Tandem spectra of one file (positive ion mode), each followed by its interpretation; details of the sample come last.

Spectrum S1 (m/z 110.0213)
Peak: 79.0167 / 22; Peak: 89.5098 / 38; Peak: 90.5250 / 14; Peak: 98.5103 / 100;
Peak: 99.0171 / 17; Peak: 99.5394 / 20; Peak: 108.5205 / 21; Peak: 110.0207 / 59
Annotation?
Probably not a sample metabolite as such: magnesium adduct ion, MgC2H4N3O+. A better scan would help confirm this. Confidence 0.89. Elutes at 143 s.

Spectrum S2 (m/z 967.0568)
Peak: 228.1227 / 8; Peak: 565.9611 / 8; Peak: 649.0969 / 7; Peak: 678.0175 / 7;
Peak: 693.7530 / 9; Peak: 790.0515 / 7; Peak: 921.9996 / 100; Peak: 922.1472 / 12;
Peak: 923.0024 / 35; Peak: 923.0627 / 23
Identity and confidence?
Mass differences fit CO2 to 923.0627, C2H7N to 921.9996. No formula scored well. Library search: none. Elutes at 284 s.

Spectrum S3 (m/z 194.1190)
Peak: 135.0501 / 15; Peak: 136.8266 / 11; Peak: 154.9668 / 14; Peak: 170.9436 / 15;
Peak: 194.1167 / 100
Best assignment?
Ion formula probably C11H16NO2+. A better scan would help confirm this. Elutes at 324 s.

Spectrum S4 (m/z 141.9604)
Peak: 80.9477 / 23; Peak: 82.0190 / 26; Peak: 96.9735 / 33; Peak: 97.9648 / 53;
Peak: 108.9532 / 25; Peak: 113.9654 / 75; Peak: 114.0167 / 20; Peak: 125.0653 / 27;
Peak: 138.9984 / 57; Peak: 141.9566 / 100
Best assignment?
Mass differences fit CO to 113.9654. No formula scored well. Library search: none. Elutes at 349 s.

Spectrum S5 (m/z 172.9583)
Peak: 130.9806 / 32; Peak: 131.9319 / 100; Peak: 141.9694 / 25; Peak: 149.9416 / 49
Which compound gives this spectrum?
Likely inorganic or metal-containing ion. A better scan would help confirm this. Confidence 0.77. Elutes at 355 s.

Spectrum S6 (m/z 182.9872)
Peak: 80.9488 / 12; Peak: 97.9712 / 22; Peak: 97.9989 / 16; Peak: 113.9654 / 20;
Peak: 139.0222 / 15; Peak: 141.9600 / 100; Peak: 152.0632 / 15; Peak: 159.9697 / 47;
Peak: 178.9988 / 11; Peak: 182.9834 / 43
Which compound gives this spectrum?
Likely inorganic or metal-containing ion. Confidence 0.80. Elutes at 373 s.

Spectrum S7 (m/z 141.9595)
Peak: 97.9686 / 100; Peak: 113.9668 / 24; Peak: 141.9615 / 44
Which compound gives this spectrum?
Likely inorganic or metal-containing ion. Confidence 0.80. Elutes at 383 s.

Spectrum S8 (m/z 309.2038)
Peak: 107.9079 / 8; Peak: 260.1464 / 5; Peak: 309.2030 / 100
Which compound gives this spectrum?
Ion formula probably C16H30NaO4+. Another ion of the same compound would help confirm this. Elutes at 405 s.

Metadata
Acquired on: maXis
Run type: blank
Data set: skin swabs
Keywords: skin swabs, lesions
MassIVE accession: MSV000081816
